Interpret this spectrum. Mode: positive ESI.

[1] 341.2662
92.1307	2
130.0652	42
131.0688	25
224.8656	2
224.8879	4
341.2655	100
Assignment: Composition C18H38NaO4+; not identified further. This ion alone may not settle the call. Observed at 6.2 min.

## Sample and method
Species: Escherichia coli
Mass spectrometer: Q Exactive HF
Preparation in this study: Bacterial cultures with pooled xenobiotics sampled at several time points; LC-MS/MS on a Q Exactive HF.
Run details: time: time point 3; method: Q Exactive HF
Study: 20220524 ChemProp2 Xenobiotic Metabolism Experiment 2
